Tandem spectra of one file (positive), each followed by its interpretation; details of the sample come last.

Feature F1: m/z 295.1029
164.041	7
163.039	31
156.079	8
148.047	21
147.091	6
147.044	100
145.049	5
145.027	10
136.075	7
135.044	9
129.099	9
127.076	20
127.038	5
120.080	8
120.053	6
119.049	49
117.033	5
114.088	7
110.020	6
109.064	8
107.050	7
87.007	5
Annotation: Best ion formula, uncertain: C11H19O9+. A better scan would help confirm this. (p = 0.76). RT = 260 s.
Peaks:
- 163.039: C9H7O3+
- 147.044: C9H7O2+
- 145.049: C6H9O4+
- 145.027: C9H5O2+
- 135.044: C8H7O2+
- 127.076: C7H11O2+
- 127.038: C6H7O3+
- 119.049: C8H7O+
- 117.033: C8H5O+
- 109.064: C7H9O+
- 107.050: C7H7O+
- 87.007: C3H3O3+

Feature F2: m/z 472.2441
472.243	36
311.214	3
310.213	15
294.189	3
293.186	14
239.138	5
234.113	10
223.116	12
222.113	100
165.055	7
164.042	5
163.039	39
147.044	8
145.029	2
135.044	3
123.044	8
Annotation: [M+H]+ of C25H33N3O6; best candidate, uncertain: O=C(C=Cc1ccc(O)c(O)c1)NCCCCNCCCNC(=O)CCc1ccc(O)c(O)c1. (p = 0.61). RT = 262 s.
Peaks:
- 472.243: C25H34N3O6+ precursor
- 310.213: C16H28N3O3+
- 293.186: C16H25N2O3+
- 239.138: C12H19N2O3+
- 234.113: C13H16NO3+
- 222.113: C12H16NO3+
- 165.055: C9H9O3+
- 163.039: C9H7O3+
- 147.044: C9H7O2+
- 123.044: C7H7O2+
Chance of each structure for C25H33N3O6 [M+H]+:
- O=C(C=Cc1ccc(O)c(O)c1)NCCCCNCCCNC(=O)CCc1ccc(O)c(O)c1, p=61%
- none of these, p=39%

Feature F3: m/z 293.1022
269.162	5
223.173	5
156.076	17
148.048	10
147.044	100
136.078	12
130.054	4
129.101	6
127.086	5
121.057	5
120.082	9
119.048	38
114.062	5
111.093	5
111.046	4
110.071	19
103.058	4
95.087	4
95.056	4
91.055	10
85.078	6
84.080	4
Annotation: Ion C15H17O6+, likely [M+H]+ of C15H16O6; structure open. A better scan would help confirm this. (p = 0.73). RT = 262 s.
Peaks:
- 147.044: C9H7O2+
- 119.048: C8H7O+
- 91.055: C7H7+

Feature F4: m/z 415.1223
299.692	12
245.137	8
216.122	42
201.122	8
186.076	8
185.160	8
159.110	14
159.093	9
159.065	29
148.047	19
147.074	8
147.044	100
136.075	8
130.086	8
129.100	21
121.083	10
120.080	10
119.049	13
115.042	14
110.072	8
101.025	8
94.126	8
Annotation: Formula: undetermined. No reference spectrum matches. RT = 264 s

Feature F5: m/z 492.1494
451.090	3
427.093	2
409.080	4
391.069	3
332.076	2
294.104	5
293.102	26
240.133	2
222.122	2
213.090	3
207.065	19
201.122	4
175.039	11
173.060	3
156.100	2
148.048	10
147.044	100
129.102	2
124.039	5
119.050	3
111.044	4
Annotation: The ion is C23H26NO11+. A better scan would help confirm this. (p = 0.96). RT = 265 s.
Peaks:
- 293.102: C15H17O6+
- 207.065: C11H11O4+
- 175.039: C10H7O3+
- 147.044: C9H7O2+
- 124.039: C6H6NO2+
- 111.044: C6H7O2+

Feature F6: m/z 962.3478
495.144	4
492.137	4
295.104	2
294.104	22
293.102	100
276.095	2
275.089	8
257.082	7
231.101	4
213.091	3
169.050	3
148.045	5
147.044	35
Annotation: Best ion formula, uncertain: C42H60NO24+. (p = 0.51). RT = 268 s.
Peaks:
- 495.144: C30H23O7+
- 293.102: C15H17O6+
- 275.089: C15H15O5+
- 257.082: C15H13O4+
- 147.044: C9H7O2+

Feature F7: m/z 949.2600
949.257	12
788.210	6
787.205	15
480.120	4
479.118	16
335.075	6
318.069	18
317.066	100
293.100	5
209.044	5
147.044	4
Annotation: Tentatively COc1cc(-c2[o+]c3cc(O)cc(OC4OC(CO)C(O)C(O)C4O)c3cc2OC2OC(COC3OC(C)C(OC(=O)C=Cc4ccc(O)c(O)c4)C(O)C3O)C(O)C(O)C2O)cc(O)c1O or a related isomer (C43H49O24, [M]+). (p = 0.53). RT = 270 s.
Peaks:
- 949.257: C43H49O24+ precursor
- 787.205: C37H39O19+
- 479.118: C22H23O12+
- 335.075: C16H15O8+
- 317.066: C16H13O7+
- 293.100: C15H17O6+
- 209.044: C10H9O5+
Chance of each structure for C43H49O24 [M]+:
- COc1cc(-c2[o+]c3cc(O)cc(OC4OC(CO)C(O)C(O)C4O)c3cc2OC2OC(COC3OC(C)C(OC(=O)C=Cc4ccc(O)c(O)c4)C(O)C3O)C(O)C(O)C2O)cc(O)c1O, p=38%
- COc1cc(-c2[o+]c3cc(O)cc(OC4OC(CO)C(O)C(O)C4O)c3cc2OC2OC(COC3OC(C)C(O)C(O)C3O)C(O)C(OC(=O)C=Cc3ccc(O)c(O)c3)C2O)cc(O)c1O, p=6%
- none of these, p=56%

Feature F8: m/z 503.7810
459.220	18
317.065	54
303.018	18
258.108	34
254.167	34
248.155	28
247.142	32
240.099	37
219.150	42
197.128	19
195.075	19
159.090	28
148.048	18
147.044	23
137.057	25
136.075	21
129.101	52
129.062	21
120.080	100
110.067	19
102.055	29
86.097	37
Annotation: Low-mass fragments fit 102.055 C4H8NO2+, 86.097 C5H12N+. Commonly read as 86.097 (leucine or isoleucine immonium), though other structures fit. Formula: undetermined. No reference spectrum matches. RT = 270 s

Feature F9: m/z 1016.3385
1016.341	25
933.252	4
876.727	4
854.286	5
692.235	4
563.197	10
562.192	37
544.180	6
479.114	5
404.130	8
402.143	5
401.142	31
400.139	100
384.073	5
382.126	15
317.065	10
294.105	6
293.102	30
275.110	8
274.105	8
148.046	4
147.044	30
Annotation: Best ion formula, uncertain: C48H58NO23+. (p = 0.73). RT = 272 s.
Peaks:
- 1016.341: C48H58NO23+ precursor
- 854.286: C42H48NO18+
- 692.235: C36H38NO13+
- 562.192: C27H32NO12+
- 479.114: C29H19O7+
- 400.139: C21H22NO7+
- 317.065: C16H13O7+
- 293.102: C15H17O6+
- 275.110: C12H19O7+
- 274.105: C15H16NO4+
- 147.044: C9H7O2+

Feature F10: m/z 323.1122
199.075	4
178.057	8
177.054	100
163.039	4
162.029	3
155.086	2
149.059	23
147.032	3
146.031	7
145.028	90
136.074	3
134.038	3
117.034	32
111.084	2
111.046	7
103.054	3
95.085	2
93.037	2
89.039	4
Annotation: Tentatively COc1cc(C=CC(=O)OC2C(C)OC(O)C(O)C2O)ccc1O or a related isomer (C16H20O8, [M+H-H2O]+). (p = 0.52). RT = 273 s.
Peaks:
- 199.075: C13H11O2+
- 177.054: C10H9O3+
- 163.039: C9H7O3+
- 149.059: C9H9O2+
- 145.028: C9H5O2+
- 117.034: C8H5O+
- 89.039: C7H5+
Chance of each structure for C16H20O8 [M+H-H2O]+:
- COc1cc(C=CC(=O)OC2C(C)OC(O)C(O)C2O)ccc1O, p=40%
- COc1cc(C=CC(=O)OC2C(O)C(C)OC(O)C2O)ccc1O, p=6%
- COc1cc(C=CC(=O)OC2C(O)OC(C)C(O)C2O)ccc1O, p=6%
- none of these, p=48%

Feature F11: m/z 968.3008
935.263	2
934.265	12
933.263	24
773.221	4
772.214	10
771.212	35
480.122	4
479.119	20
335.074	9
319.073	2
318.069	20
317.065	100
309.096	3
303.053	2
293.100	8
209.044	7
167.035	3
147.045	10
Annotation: Best ion formula, uncertain: C43H54NO24+. (p = 0.54). RT = 273 s.
Peaks:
- 934.265: C42H48NO23+ (CH6O lost)
- 933.263: C43H49O23+ (H2O + NH3 lost)
- 479.119: C22H23O12+
- 335.074: C16H15O8+
- 317.065: C16H13O7+
- 293.100: C15H17O6+
- 209.044: C10H9O5+
- 147.045: C9H7O2+

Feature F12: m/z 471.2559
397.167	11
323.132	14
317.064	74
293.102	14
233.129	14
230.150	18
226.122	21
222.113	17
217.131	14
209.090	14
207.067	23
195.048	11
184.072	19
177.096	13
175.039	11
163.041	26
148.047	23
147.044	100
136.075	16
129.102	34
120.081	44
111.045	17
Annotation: Low-mass fragments fit 120.081 C8H10N+. Commonly read as 120.081 (phenylalanine immonium), though other structures fit. Formula: undetermined. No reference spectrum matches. RT = 273 s

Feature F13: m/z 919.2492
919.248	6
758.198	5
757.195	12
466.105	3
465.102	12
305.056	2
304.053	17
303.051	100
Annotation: Tentatively Delphinidin-3-coumaroyl rutinoside-5-glucoside, CC1OC(OCC2OC(Oc3cc4c(OC5OC(CO)C(O)C(O)C5O)cc(O)cc4[o+]c3-c3cc(O)c(O)c(O)c3)C(O)C(O)C2O)C(O)C(O)C1OC(=O)C=Cc1ccc(O)cc1 or a related isomer (C42H47O23, [M]+). Class: Flavonoids. (p = 0.54). RT = 274 s.
Peaks:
- 919.248: C42H47O23+ precursor
- 757.195: C36H37O18+
- 465.102: C21H21O12+
- 303.051: C15H11O7+
Chance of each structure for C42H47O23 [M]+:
- Delphinidin-3-coumaroyl rutinoside-5-glucoside, CC1OC(OCC2OC(Oc3cc4c(OC5OC(CO)C(O)C(O)C5O)cc(O)cc4[o+]c3-c3cc(O)c(O)c(O)c3)C(O)C(O)C2O)C(O)C(O)C1OC(=O)C=Cc1ccc(O)cc1, p=54%
- CC1OC(OCC2OC(Oc3cc4c(OC5OC(CO)C(O)C(O)C5O)cc(O)cc4[o+]c3-c3cc(O)c(O)c(O)c3)C(O)C(O)C2O)C(O)C(OC(=O)C=Cc2ccc(O)cc2)C1O, p=4%
- none of these, p=42%

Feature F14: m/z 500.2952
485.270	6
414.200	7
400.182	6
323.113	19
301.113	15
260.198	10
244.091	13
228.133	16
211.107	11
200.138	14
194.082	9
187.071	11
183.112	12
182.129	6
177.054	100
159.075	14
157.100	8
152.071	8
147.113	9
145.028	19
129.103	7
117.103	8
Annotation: Low-mass fragments fit 152.071 C8H10NO2+, 129.103 C6H13N2O+, 117.103 C5H13N2O+. Formula: undetermined. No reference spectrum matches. RT = 275 s

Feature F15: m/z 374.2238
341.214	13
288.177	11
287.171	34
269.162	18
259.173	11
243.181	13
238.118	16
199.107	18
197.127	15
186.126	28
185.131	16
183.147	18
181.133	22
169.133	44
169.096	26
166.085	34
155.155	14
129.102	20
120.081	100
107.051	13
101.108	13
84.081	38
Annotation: Low-mass fragments fit 155.155 C9H19N2+, 120.081 C8H10N+, 101.108 C5H13N2+, 84.081 C5H10N+. Commonly read as 120.081 (phenylalanine immonium), 84.081 (lysine or pipecolate immonium), though other structures fit. Formula: undetermined. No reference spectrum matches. RT = 276 s

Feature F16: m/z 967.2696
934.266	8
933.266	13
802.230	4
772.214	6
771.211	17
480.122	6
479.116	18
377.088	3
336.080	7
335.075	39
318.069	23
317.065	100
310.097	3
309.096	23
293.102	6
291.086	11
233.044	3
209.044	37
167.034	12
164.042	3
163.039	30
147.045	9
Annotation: Ion C43H51O25+, likely [M+H]+ of C43H50O25; structure open. (p = 0.78). RT = 276 s.
Peaks:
- 771.211: C37H39O18+
- 479.116: C22H23O12+
- 335.075: C16H15O8+
- 317.065: C16H13O7+
- 309.096: C15H17O7+
- 293.102: C15H17O6+
- 291.086: C15H15O6+
- 209.044: C10H9O5+
- 167.034: C8H7O4+
- 163.039: C9H7O3+
- 147.045: C9H7O2+

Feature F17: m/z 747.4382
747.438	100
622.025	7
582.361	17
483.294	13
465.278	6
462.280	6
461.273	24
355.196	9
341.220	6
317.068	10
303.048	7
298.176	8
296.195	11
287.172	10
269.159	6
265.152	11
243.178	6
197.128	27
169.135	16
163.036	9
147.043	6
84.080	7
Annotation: Ion C36H59N8O9+, likely [M+H]+ of C36H58N8O9; structure open. (p = 0.89). RT = 276 s.
Peaks:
- 747.438: C36H59N8O9+ precursor
- 197.128: C10H17N2O2+
- 147.043: C9H7O2+
- 84.080: C5H10N+

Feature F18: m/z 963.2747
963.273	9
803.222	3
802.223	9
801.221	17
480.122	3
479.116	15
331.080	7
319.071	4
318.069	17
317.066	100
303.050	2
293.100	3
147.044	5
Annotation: Tentatively COc1cc(C=CC(=O)OC2C(C)OC(OCC3OC(Oc4cc5c(OC6OC(CO)C(O)C(O)C6O)cc(O)cc5[o+]c4-c4cc(O)c(O)c(OC)c4)C(O)C(O)C3O)C(O)C2O)ccc1O or a related isomer (C44H51O24, [M]+). (p = 0.53). RT = 278 s.
Peaks:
- 963.273: C44H51O24+ precursor
- 801.221: C38H41O19+
- 331.080: C17H15O7+
- 317.066: C16H13O7+
- 147.044: C9H7O2+
Chance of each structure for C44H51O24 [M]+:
- COc1cc(C=CC(=O)OC2C(C)OC(OCC3OC(Oc4cc5c(OC6OC(CO)C(O)C(O)C6O)cc(O)cc5[o+]c4-c4cc(O)c(O)c(OC)c4)C(O)C(O)C3O)C(O)C2O)ccc1O, p=33%
- COc1ccc(C=CC(=O)OC2C(C)OC(OCC3OC(Oc4cc5c(OC6OC(CO)C(O)C(O)C6O)cc(O)cc5[o+]c4-c4cc(O)c(O)c(OC)c4)C(O)C(O)C3O)C(O)C2O)cc1O, p=4%
- COc1cc(C=CC(=O)OC2C(O)C(C)OC(OC3C(CO)OC(Oc4cc5c(OC6OC(CO)C(O)C(O)C6O)cc(O)cc5[o+]c4-c4cc(O)c(O)c(OC)c4)C(O)C3O)C2O)ccc1O, p=4%
- none of these, p=59%

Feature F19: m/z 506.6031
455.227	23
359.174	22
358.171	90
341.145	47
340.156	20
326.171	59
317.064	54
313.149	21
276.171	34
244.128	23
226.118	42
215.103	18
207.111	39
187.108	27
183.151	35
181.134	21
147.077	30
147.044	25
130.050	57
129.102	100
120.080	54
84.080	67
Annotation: Low-mass fragments fit 130.050 C5H8NO3+, 84.080 C5H10N+. Commonly read as 84.080 (lysine or pipecolate immonium), though other structures fit. Formula: undetermined. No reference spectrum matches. RT = 281 s

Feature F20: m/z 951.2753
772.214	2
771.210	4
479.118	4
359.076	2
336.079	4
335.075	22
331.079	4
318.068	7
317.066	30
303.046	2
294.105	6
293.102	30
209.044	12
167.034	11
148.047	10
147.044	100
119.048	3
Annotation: Ion C43H51O24+, likely [M+H]+ of C43H50O24; structure open. (p = 0.80). RT = 282 s.
Peaks:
- 335.075: C16H15O8+
- 331.079: C17H15O7+
- 317.066: C16H13O7+
- 293.102: C15H17O6+
- 209.044: C10H9O5+
- 167.034: C8H7O4+
- 147.044: C9H7O2+

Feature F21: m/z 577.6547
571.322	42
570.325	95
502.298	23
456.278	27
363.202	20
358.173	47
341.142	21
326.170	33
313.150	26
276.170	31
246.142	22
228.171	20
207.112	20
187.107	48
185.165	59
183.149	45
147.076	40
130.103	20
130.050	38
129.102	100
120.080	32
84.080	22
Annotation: Low-mass fragments fit 130.050 C5H8NO3+, 84.080 C5H10N+. Commonly read as 84.080 (lysine or pipecolate immonium), though other structures fit. Formula: undetermined. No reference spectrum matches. RT = 292 s

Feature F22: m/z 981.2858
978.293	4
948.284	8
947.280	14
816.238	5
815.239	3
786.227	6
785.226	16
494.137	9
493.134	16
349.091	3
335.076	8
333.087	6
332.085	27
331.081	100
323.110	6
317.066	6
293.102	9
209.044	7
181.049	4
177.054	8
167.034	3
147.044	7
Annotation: Best ion formula, uncertain: C44H53O25+. (p = 0.63). RT = 296 s.
Peaks:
- 785.226: C38H41O18+
- 493.134: C23H25O12+
- 335.076: C16H15O8+
- 331.081: C17H15O7+
- 323.110: C16H19O7+
- 317.066: C16H13O7+
- 293.102: C15H17O6+
- 209.044: C10H9O5+
- 181.049: C9H9O4+
- 177.054: C10H9O3+
- 147.044: C9H7O2+

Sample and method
Organism: Solanum tuberosum
Acquired on: maXis Impact
Sample metadata: method: C18 reversed-phase, positive polarity, maXis Impact; material: potato tuber; strain: Purple Majesty; treatment: Microwaved; flesh color: Purple
Study: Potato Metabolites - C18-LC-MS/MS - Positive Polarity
Keywords: Potato metabolites
